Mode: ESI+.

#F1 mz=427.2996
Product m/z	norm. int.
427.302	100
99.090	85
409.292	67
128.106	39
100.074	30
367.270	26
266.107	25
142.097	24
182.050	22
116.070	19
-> [M+H]+ of C20H38N6O4; probably leupeptin, CC(=O)NC(CC(C)C)C(=O)NC(CC(C)C)C(=O)NC(C=O)CCCNC(=N)N or a near isomer. Elutes at 290 s.
Possible structures for C20H38N6O4 [M+H]+ (probability): leupeptin, CC(=O)NC(CC(C)C)C(=O)NC(CC(C)C)C(=O)NC(C=O)CCCNC(=N)N 23%; Acetyl-leucyl-isoleucyl-argininal, CCC(C)C(NC(=O)C(CC(C)C)NC(C)=O)C(=O)NC(C=O)CCCNC(=N)N 3%; none of these 74%
Fragment ions: 99.090 = C5H11N2+; 100.074 = C5H10NO+; 116.070 = C5H10NO2+; 128.106 = C7H14NO+; 142.097 = C6H12N3O+; 367.270 = C19H35N4O3+ (CH4N2O lost); 409.292 = C20H37N6O3+ (H2O lost); 427.302 = C20H39N6O4+ (precursor)

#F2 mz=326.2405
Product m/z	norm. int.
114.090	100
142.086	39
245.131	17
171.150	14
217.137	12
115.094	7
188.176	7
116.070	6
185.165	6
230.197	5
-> Low-mass fragments fit 116.070 C5H10NO2+. Formula candidates: C17H32N3O3+ (67% of fragment height). Elutes at 292 s.

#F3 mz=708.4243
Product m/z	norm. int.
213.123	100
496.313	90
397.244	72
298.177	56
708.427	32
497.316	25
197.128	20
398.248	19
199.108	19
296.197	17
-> [M+H]+ of C34H57N7O9; probably CC(C)C(NC(=O)C(NC(=O)C1CCCN1C(=O)C(N)C(C)O)C(C)C)C(=O)NC(C(=O)N1CCCC1C(=O)N1CCCC1C(=O)O)C(C)C or a near isomer. Elutes at 293 s.
Possible structures for C34H57N7O9 [M+H]+ (probability): CC(C)C(NC(=O)C(NC(=O)C1CCCN1C(=O)C(N)C(C)O)C(C)C)C(=O)NC(C(=O)N1CCCC1C(=O)N1CCCC1C(=O)O)C(C)C 79%; none of these 21%
Fragment ions: 197.128 = C10H17N2O2+; 199.108 = C9H15N2O3+; 213.123 = C10H17N2O3+; 708.427 = C34H58N7O9+ (precursor)

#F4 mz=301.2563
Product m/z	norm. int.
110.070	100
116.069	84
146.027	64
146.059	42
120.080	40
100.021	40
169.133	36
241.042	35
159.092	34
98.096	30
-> Low-mass fragments fit 116.069 C5H10NO2+, 98.096 C6H12N+. Elutes at 293 s.

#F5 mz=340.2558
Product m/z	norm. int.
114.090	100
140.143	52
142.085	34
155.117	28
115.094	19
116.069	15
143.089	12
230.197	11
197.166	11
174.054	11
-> Low-mass fragments fit 140.143 C9H18N+, 116.069 C5H10NO2+. Formula candidates: C18H34N3O3+ (79% of fragment height). Elutes at 295 s.

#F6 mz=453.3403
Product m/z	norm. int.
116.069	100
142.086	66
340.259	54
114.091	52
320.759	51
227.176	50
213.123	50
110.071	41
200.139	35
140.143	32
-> Possibly a dimer of the ion at 227.176. Low-mass fragments fit 140.143 C9H18N+, 116.069 C5H10NO2+. Elutes at 298 s.

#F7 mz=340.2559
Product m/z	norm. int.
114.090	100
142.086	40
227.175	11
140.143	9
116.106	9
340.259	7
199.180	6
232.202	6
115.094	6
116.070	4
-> Low-mass fragments fit 140.143 C9H18N+. Formula candidates: C18H34N3O3+ (90% of fragment height). Elutes at 300 s.

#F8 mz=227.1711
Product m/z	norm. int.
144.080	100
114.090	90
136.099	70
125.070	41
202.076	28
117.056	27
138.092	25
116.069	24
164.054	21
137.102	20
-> Possibly a dimer of the ion at 114.090. Low-mass fragments fit 116.069 C5H10NO2+. Elutes at 300 s.

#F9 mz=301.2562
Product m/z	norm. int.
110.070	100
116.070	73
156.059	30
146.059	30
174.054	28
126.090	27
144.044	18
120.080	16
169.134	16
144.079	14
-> Low-mass fragments fit 116.070 C5H10NO2+. Elutes at 301 s.

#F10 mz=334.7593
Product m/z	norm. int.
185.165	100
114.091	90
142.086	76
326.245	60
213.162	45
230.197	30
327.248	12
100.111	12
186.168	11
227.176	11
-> Low-mass fragments fit 100.111 C6H14N+. Elutes at 303 s.

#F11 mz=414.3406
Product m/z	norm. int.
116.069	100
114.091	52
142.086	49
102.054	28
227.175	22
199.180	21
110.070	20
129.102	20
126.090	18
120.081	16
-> Low-mass fragments fit 116.069 C5H10NO2+, 102.054 C4H8NO2+. Elutes at 304 s.

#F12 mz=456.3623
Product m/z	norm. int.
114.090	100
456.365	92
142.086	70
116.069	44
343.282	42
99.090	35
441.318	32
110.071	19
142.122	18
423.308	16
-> Low-mass fragments fit 116.069 C5H10NO2+, 99.090 C5H11N2+. Elutes at 306 s.

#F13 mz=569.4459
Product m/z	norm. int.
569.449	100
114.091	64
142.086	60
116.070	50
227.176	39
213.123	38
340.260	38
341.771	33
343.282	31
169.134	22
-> Low-mass fragments fit 116.070 C5H10NO2+. Elutes at 307 s.

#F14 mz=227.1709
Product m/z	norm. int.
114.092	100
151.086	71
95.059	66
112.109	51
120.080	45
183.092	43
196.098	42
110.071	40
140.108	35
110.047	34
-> Possibly a dimer of the ion at 114.092. Elutes at 308 s.

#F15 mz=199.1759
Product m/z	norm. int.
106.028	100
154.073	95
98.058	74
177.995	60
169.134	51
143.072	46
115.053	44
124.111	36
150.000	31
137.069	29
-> Unknown. Elutes at 314 s.

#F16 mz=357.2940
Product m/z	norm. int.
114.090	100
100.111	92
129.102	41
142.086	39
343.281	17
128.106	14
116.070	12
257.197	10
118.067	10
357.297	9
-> Low-mass fragments fit 116.070 C5H10NO2+, 100.111 C6H14N+. Elutes at 317 s.

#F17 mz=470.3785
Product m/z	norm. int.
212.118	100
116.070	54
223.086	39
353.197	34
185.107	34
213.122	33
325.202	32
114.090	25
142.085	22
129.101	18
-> Low-mass fragments fit 116.070 C5H10NO2+. Elutes at 320 s.

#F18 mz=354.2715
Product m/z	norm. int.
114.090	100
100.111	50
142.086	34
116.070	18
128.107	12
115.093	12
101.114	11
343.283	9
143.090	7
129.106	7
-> Low-mass fragments fit 116.070 C5H10NO2+, 100.111 C6H14N+. Formula candidates: C19H36N3O3+ (68% of fragment height). Elutes at 322 s.

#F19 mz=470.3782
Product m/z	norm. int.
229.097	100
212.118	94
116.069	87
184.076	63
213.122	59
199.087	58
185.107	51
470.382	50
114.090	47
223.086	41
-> Low-mass fragments fit 116.069 C5H10NO2+. Elutes at 323 s.

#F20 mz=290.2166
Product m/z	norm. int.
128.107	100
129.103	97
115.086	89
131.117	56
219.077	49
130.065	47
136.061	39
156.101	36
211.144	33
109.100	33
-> Low-mass fragments fit 115.086 C5H11N2O+. Elutes at 325 s.

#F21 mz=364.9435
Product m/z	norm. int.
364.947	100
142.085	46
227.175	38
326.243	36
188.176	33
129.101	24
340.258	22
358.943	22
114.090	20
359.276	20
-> Unknown. Elutes at 325 s.

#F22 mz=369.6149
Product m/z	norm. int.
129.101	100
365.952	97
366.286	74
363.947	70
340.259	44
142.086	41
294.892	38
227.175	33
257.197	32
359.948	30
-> Not annotated. Elutes at 332 s.

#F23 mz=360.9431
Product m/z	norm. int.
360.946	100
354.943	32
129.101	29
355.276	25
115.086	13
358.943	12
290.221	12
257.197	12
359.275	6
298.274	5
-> Low-mass fragments fit 115.086 C5H11N2O+. Elutes at 333 s.

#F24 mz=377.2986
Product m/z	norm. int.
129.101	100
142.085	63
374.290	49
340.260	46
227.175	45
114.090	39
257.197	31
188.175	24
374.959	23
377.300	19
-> Not annotated. Elutes at 345 s.

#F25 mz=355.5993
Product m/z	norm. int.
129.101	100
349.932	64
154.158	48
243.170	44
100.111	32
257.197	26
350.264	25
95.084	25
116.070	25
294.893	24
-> Low-mass fragments fit 154.158 C10H20N+, 116.070 C5H10NO2+, 100.111 C6H14N+. Elutes at 348 s.

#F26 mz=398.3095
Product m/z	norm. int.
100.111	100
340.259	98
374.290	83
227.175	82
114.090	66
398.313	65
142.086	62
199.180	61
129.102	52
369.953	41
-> Low-mass fragments fit 100.111 C6H14N+. Elutes at 349 s.

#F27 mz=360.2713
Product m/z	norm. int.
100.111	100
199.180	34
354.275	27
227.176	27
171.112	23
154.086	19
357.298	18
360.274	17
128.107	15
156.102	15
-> Low-mass fragments fit 100.111 C6H14N+. Elutes at 350 s.

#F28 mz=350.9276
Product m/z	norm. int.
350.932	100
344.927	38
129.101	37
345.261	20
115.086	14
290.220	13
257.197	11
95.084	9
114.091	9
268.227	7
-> Low-mass fragments fit 115.086 C5H11N2O+. Elutes at 351 s.

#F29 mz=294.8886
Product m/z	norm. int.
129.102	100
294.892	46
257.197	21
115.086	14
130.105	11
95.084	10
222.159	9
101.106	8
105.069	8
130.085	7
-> Unassigned. Elutes at 351 s.

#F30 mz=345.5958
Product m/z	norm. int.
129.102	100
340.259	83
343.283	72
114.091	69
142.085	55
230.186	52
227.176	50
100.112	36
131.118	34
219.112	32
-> Low-mass fragments fit 100.112 C6H14N+. Elutes at 354 s.

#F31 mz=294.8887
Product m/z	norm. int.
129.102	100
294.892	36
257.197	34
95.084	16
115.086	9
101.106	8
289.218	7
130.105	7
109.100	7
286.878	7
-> Not annotated. Elutes at 354 s.

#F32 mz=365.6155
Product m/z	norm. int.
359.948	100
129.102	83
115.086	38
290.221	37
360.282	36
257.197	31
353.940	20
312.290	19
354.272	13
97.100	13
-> Low-mass fragments fit 115.086 C5H11N2O+, 97.100 C7H13+. Elutes at 355 s.

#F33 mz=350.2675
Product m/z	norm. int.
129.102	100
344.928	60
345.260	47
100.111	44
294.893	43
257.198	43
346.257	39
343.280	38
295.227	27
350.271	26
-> Composition C21H36NO3+; not identified further. A better scan would help confirm this. Some main peaks are unassigned, so the spectrum may be mixed. Elutes at 355 s.

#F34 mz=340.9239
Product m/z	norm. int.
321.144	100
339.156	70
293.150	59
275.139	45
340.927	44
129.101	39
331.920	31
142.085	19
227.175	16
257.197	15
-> Unassigned. Elutes at 356 s.

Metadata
Organism: Photorhabdus or Xenorhabdus
MS platform: impact
Preparation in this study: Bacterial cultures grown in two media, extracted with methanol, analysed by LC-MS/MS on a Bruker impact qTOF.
Material: bacterial culture extract
Method: Bruker impact qTOF LC-MS/MS
Extract: methanol
Study: PhotoXeno Thai screen
